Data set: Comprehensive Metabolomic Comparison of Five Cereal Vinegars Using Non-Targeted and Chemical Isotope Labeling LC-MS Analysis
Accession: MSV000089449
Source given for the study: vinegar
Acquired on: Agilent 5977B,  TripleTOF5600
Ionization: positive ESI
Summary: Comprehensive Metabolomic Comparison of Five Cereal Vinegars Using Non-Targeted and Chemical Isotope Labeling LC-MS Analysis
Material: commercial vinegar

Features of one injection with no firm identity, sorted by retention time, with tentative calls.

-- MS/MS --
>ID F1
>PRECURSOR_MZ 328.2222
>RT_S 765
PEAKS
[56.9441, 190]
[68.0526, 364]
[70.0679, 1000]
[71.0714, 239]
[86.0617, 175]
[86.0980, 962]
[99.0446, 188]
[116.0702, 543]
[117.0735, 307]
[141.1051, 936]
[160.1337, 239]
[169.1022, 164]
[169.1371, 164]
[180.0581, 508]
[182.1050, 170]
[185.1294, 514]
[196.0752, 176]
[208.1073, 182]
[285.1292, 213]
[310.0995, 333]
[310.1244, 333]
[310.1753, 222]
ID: C16H30N3O4+; most likely C16H29N3O4 as [M+H]+. No structure assigned.

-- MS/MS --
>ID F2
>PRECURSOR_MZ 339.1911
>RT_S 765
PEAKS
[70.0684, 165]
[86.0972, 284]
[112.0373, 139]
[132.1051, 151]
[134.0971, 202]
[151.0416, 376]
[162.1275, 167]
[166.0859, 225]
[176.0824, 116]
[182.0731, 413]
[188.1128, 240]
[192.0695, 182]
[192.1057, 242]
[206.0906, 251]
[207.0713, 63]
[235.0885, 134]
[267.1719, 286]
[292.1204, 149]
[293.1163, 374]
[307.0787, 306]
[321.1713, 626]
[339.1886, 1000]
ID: Fragments with one fitting formula: 162.1275 C11H16N+, 134.0971 C9H12N+, 86.0972 C5H12N+.

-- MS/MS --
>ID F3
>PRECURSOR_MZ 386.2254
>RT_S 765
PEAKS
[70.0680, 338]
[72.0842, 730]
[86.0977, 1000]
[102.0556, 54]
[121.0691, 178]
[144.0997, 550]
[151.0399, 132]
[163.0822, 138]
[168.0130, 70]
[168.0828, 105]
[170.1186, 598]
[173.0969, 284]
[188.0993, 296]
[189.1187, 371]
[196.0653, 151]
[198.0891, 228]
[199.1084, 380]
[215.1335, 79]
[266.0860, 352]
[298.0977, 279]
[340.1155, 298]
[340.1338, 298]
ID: Fragments with one fitting formula: 170.1186 C9H16NO2+, 102.0556 C4H8NO2+, 86.0977 C5H12N+.

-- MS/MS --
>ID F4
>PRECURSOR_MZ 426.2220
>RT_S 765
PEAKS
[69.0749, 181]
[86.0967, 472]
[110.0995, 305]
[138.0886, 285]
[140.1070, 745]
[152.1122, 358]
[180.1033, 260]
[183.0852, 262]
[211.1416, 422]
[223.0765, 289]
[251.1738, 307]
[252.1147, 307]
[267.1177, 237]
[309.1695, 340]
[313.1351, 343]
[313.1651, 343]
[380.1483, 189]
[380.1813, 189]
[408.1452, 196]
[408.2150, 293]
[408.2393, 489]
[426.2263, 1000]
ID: Losses from the precursor: H2O to 408.2150, C2H6O to 380.1813. Fragments with one fitting formula: 86.0967 C5H12N+.

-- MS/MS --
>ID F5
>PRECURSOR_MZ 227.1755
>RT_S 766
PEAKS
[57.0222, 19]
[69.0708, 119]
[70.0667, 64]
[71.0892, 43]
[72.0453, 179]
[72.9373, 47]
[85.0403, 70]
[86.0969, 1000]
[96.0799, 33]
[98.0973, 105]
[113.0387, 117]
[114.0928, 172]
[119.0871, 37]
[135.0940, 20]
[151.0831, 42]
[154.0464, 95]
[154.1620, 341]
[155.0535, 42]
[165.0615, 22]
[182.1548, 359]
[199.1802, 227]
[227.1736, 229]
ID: Tentatively Cyclo(L-leucyl-leucyl), CC(C)CC1NC(=O)C(CC(C)C)NC1=O or a related isomer (C12H22N2O2, [M+H]+). (p = 0.52).
Assigned peaks: m/z 69.0708 C5H9+; m/z 72.0453 C3H6NO+; m/z 85.0403 C3H5N2O+; m/z 86.0969 C5H12N+; m/z 98.0973 C6H12N+; m/z 113.0387 C9H5+; m/z 182.1548 C11H20NO+; m/z 199.1802 C11H23N2O+; m/z 227.1736 C12H23N2O2+ (precursor)
Chance of each structure for C12H22N2O2 [M+H]+: 0.31 Cyclo(L-leucyl-leucyl), CC(C)CC1NC(=O)C(CC(C)C)NC1=O; 0.04 Cyclo-(Leu-Ile), CCC(C)C1N=C(O)C(CC(C)C)N=C1O; 0.65 something else

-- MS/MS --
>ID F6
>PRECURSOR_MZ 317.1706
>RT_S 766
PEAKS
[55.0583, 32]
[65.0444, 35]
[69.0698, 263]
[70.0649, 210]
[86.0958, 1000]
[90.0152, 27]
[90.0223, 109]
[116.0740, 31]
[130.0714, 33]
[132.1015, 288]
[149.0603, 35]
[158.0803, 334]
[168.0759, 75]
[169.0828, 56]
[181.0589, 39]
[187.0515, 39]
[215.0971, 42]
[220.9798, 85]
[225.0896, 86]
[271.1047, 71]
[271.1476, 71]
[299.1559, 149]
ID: Fragments with one fitting formula: 86.0958 C5H12N+, 70.0649 C4H8N+, 69.0698 C5H9+.

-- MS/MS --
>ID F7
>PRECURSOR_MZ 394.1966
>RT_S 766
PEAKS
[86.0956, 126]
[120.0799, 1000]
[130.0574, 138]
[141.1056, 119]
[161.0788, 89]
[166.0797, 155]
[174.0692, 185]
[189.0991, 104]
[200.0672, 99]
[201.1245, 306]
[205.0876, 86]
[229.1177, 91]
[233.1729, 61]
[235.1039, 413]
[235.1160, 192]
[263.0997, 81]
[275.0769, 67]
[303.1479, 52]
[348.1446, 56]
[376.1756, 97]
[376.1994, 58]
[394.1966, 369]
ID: Ion formula C19H28N3O6+; adduct and structure open. A better scan would help confirm this.

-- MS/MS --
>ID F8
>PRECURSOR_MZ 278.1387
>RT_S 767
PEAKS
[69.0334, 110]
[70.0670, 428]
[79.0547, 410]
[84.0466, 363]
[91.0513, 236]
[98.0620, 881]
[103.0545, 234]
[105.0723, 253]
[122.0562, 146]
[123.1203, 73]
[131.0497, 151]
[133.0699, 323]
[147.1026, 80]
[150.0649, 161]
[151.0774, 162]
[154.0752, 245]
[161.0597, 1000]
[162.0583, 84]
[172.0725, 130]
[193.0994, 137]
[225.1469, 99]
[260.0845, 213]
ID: Ion formula C15H20NO4+; adduct and structure open. Much of the strong signal is not assigned to this ion.

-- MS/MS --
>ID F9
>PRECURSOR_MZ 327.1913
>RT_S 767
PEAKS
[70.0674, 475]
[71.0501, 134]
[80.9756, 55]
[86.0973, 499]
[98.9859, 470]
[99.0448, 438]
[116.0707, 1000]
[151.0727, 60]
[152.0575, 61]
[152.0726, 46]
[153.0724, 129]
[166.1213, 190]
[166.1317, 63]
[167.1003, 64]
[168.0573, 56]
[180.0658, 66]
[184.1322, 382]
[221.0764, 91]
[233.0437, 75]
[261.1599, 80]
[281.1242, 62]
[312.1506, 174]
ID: C16H27N2O5+; most likely C16H26N2O5 as [M+H]+. No structure assigned. A better scan would help confirm this. (p = 0.81).
Assigned peaks: m/z 71.0501 C4H7O+; m/z 86.0973 C5H12N+; m/z 99.0448 C5H7O2+; m/z 116.0707 C5H10NO2+; m/z 151.0727 C4H11N2O4+; m/z 180.0658 C9H10NO3+; m/z 261.1599 C15H21N2O2+

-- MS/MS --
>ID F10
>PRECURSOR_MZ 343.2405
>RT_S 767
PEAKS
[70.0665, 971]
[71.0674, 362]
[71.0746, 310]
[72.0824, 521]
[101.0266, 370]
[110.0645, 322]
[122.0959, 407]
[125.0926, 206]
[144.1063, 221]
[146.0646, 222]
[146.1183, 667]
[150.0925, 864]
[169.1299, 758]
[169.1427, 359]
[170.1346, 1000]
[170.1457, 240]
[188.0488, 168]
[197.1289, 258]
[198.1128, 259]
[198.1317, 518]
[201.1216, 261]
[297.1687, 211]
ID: Fragments with one fitting formula: 150.0925 C9H12NO+, 70.0665 C4H8N+.

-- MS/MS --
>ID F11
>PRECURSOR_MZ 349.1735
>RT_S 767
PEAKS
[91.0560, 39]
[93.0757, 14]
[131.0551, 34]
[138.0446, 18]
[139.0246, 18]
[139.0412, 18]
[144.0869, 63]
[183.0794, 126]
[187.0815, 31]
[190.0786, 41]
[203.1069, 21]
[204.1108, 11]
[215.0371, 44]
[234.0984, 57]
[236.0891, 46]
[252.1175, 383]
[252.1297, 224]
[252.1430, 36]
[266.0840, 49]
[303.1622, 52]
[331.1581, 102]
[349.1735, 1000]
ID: Tentative composition C16H26N2NaO5+. This ion alone may not settle the call.

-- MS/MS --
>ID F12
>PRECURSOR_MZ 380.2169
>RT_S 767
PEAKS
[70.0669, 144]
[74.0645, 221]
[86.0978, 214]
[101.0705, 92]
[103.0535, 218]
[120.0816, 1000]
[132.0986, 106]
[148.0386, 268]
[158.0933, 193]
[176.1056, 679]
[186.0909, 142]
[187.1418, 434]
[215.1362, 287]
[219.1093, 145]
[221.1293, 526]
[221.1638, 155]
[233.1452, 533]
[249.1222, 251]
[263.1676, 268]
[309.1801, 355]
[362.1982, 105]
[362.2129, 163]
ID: Tentatively Phe-Leu-Thr, CC(C)CC(NC(=O)C(N)Cc1ccccc1)C(=O)NC(C(=O)O)C(C)O or a related isomer (C19H29N3O5, [M+H]+). (p = 0.52).
Assigned peaks: m/z 101.0705 C4H9N2O+; m/z 103.0535 C8H7+; m/z 120.0816 C8H10N+; m/z 148.0386 C8H6NO2+; m/z 158.0933 C6H12N3O2+; m/z 186.0909 C12H12NO+; m/z 221.1293 C12H17N2O2+; m/z 221.1638 C13H21N2O+; m/z 249.1222 C13H17N2O3+; m/z 309.1801 C16H25N2O4+

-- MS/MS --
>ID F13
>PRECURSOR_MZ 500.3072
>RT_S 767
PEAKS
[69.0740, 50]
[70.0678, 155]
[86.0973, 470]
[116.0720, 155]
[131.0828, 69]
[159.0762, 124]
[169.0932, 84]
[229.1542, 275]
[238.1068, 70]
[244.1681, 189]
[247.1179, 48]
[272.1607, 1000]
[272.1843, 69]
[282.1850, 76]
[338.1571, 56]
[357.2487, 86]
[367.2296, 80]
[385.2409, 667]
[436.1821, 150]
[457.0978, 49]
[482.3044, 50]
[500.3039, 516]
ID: Fragments with one fitting formula: 159.0762 C6H11N2O3+, 116.0720 C5H10NO2+, 86.0973 C5H12N+.

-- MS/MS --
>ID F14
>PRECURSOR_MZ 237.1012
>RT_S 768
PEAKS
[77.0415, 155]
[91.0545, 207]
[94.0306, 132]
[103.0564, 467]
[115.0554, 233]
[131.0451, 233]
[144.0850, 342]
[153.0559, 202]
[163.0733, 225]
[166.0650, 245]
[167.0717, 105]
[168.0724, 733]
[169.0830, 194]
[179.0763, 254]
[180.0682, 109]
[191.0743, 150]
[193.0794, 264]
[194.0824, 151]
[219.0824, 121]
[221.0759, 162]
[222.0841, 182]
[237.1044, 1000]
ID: Ion formula C15H13N2O+; adduct and structure open. A better scan would help confirm this. Much of the strong signal is not assigned to this ion.

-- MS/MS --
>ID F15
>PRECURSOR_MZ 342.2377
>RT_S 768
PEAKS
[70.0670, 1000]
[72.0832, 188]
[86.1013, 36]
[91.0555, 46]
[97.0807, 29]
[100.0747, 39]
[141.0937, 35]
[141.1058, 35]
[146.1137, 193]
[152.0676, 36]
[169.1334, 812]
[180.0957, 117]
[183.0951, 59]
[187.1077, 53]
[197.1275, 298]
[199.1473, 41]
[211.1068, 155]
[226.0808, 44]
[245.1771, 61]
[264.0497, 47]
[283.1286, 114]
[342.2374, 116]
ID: Tentative composition C17H32N3O4+. The call may need more than this one scan.

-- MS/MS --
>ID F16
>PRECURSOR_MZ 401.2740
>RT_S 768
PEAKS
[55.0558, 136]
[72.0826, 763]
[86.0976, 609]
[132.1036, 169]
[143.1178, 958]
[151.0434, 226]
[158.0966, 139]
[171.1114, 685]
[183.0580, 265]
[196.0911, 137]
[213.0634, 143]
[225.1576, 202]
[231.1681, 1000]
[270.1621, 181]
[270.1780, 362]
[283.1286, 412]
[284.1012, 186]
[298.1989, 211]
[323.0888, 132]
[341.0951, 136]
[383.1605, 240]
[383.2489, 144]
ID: Tentative composition C19H37N4O5+. A better scan would help confirm this.

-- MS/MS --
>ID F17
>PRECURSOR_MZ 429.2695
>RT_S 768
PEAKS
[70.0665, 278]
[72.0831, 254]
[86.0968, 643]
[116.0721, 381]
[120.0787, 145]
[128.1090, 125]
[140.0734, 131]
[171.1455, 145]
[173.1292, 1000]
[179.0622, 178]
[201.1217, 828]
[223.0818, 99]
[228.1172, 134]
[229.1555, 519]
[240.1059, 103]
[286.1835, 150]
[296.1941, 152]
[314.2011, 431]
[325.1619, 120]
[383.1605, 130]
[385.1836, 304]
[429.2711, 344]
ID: Fragments with one fitting formula: 86.0968 C5H12N+, 70.0665 C4H8N+.

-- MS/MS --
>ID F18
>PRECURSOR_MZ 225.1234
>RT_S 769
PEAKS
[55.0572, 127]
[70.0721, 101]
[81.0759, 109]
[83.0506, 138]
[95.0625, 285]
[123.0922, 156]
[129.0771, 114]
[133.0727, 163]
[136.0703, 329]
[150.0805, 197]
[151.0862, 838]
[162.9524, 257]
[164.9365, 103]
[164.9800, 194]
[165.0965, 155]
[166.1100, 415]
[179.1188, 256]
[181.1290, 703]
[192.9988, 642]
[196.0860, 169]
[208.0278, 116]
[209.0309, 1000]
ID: Losses from the precursor: CH2O2 to 179.1188. Fragments with one fitting formula: 123.0922 C7H11N2+.

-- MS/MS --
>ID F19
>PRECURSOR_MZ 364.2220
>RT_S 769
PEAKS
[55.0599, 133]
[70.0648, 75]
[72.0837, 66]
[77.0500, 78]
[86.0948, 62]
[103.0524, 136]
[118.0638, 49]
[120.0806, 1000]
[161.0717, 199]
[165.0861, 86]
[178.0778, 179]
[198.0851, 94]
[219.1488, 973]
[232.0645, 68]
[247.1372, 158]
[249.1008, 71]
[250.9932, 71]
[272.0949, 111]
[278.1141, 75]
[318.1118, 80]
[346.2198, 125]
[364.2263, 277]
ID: C19H30N3O4+; most likely C19H29N3O4 as [M+H]+. No structure assigned. (p = 0.78).
Assigned peaks: m/z 70.0648 C4H8N+; m/z 120.0806 C8H10N+; m/z 161.0717 C9H9N2O+; m/z 178.0778 C14H10+•; m/z 219.1488 C13H19N2O+; m/z 247.1372 C18H17N+•; m/z 278.1141 C13H16N3O4+; m/z 364.2263 C19H30N3O4+ (precursor)
Chance of each structure for C19H29N3O4 [M+H]+: 0.29 Phe-Val-Val, CC(C)C(NC(=O)C(NC(=O)C(N)Cc1ccccc1)C(C)C)C(=O)O; 0.19 Val-Phe-Val, CC(C)C(N)C(=O)NC(Cc1ccccc1)C(=O)NC(C(=O)O)C(C)C; 0.52 something else

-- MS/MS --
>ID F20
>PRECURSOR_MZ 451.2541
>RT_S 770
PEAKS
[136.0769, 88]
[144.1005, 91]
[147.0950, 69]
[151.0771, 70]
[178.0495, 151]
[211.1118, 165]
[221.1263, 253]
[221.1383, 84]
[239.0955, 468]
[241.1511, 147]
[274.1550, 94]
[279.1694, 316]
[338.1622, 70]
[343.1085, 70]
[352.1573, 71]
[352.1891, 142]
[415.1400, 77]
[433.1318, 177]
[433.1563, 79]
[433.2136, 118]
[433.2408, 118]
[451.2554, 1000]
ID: Fragments with one fitting formula: 136.0769 C8H10NO+. Ranked ion formulas (unconfirmed): C22H35N4O6+ (66% of fragment height).

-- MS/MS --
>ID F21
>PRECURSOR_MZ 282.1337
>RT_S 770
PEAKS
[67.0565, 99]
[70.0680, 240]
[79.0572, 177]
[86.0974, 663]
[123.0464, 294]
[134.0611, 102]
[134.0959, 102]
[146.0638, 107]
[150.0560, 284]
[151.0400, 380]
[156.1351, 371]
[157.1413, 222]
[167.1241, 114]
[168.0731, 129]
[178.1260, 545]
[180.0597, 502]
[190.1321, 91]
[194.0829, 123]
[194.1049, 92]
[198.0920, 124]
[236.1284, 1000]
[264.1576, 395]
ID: C14H20NO5+; most likely C14H19NO5 as [M+H]+. No structure assigned.

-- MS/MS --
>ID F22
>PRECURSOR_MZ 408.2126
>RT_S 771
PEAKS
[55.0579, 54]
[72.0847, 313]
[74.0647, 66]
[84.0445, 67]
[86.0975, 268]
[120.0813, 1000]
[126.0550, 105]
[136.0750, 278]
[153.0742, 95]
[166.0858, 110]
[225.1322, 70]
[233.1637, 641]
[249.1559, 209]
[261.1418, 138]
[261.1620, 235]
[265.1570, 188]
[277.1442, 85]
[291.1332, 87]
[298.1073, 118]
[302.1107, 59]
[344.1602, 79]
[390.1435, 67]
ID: C20H30N3O6+; most likely C20H29N3O6 as [M+H]+. No structure assigned. (p = 0.81).
Assigned peaks: m/z 84.0445 C4H6NO+; m/z 86.0975 C5H12N+; m/z 120.0813 C8H10N+; m/z 126.0550 C6H8NO2+; m/z 136.0750 C8H10NO+; m/z 166.0858 C9H12NO2+; m/z 233.1637 C14H21N2O+; m/z 261.1620 C15H21N2O2+; m/z 265.1570 C14H21N2O3+; m/z 277.1442 C16H21O4+; m/z 291.1332 C15H19N2O4+; m/z 298.1073 C17H16NO4+; m/z 344.1602 C18H22N3O4+
Chance of each structure for C20H29N3O6 [M+H]+: 0.18 Phe-Ile-Glu, CCC(C)C(NC(=O)C(N)Cc1ccccc1)C(=O)NC(CCC(=O)O)C(=O)O; 0.14 Phe-Leu-Glu, CC(C)CC(NC(=O)C(N)Cc1ccccc1)C(=O)NC(CCC(=O)O)C(=O)O; 0.05 Leu-Phe-Glu, CC(C)CC(N)C(=O)NC(Cc1ccccc1)C(=O)NC(CCC(=O)O)C(=O)O; 0.04 Ile-Phe-Glu, CCC(C)C(N)C(=O)NC(Cc1ccccc1)C(=O)NC(CCC(=O)O)C(=O)O; 0.59 something else
